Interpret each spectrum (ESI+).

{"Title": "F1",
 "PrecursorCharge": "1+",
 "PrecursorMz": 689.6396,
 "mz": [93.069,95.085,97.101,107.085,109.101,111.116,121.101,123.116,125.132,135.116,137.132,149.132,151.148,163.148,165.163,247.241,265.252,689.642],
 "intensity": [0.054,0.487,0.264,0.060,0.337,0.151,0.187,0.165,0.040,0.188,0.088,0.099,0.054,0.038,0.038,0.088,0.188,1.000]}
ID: Tentative composition C45H85O4+. RT = 73.9 min.
Peak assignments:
  m/z 689.642 C45H85O4+ precursor
  m/z 265.252 C18H33O+
  m/z 247.241 C18H31+
  m/z 165.163 C12H21+
  m/z 163.148 C12H19+
  m/z 151.148 C11H19+
  m/z 149.132 C11H17+
  m/z 137.132 C10H17+
  m/z 135.116 C10H15+
  m/z 125.132 C9H17+
  m/z 123.116 C9H15+
  m/z 121.101 C9H13+
  m/z 111.116 C8H15+
  m/z 109.101 C8H13+
  m/z 107.085 C8H11+
  m/z 97.101 C7H13+
  m/z 95.085 C7H11+
  m/z 93.069 C7H9+

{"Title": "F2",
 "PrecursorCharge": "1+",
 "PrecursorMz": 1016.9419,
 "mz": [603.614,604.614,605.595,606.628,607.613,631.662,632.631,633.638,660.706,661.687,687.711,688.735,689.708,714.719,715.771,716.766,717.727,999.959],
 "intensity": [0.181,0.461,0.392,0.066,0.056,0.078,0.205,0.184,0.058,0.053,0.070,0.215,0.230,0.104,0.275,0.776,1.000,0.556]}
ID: Tentative composition C65H124NO6+. The selected precursor is its M+2 isotope peak. RT = 73.7 min

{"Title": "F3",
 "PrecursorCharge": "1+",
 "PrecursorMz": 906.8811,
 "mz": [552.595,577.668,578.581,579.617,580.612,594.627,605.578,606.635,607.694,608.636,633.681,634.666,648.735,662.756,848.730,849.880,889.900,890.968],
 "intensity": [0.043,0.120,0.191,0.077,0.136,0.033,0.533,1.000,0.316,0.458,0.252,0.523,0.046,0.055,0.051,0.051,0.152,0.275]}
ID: Tentative composition C58H116NO5+. A better scan would help confirm this. RT = 73.9 min

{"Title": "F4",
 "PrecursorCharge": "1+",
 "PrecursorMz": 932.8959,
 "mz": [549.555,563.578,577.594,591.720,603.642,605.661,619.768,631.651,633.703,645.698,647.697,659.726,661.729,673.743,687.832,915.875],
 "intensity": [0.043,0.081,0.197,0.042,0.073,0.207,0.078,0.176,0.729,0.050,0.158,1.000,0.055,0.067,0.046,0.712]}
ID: Tentative composition C60H118NO5+. RT = 73.9 min.
Peak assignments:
  m/z 915.875 C60H115O5+
  m/z 603.642 C42H83O+

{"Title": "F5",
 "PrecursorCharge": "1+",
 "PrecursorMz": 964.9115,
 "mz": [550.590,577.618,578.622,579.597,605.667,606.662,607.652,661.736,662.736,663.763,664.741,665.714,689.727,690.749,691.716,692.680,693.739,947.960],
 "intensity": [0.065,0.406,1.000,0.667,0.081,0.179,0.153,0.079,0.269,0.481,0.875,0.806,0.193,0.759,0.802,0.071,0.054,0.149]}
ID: Tentative composition C61H120NO6+. The selected precursor is its M+2 isotope peak. RT = 73.8 min

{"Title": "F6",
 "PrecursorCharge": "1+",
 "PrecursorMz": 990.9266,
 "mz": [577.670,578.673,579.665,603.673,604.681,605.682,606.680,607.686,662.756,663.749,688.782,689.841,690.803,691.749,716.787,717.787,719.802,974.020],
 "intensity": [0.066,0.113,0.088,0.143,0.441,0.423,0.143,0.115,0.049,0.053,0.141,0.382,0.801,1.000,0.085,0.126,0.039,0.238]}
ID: Tentative composition C63H122NO6+. The selected precursor is its M+2 isotope peak. RT = 73.8 min

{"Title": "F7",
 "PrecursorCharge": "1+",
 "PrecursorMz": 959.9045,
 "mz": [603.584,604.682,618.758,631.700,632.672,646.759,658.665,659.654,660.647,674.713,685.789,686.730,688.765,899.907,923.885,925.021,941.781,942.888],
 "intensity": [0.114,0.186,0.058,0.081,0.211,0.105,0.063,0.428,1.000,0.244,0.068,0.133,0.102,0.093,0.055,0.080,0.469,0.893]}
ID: Tentative composition C61H119N2O5+. Another ion of the same compound would help confirm this. RT = 73.8 min

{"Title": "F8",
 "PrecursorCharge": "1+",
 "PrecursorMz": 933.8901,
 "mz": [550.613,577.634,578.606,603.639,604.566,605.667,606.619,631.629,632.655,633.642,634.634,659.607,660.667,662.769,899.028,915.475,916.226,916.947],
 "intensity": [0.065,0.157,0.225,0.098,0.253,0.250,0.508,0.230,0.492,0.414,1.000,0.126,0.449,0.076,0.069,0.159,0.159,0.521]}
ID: Tentative composition C59H117N2O5+. A better scan would help confirm this. RT = 73.7 min.
Peak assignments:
  m/z 606.619 C40H80NO2+
  m/z 605.667 C41H85N2+
  m/z 604.566 C39H74NO3+

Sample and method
Source: Homo sapiens
MS platform: LTQ Orbitrap Velos
Study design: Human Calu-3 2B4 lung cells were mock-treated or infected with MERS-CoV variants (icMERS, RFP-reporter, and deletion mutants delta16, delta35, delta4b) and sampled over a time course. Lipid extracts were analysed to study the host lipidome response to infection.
Sample: treatment: MERS-CoV delta16 mutant infection; time: 0 hours; method: lipidomics, positive mode; material: Calu-3 2B4 cells
Data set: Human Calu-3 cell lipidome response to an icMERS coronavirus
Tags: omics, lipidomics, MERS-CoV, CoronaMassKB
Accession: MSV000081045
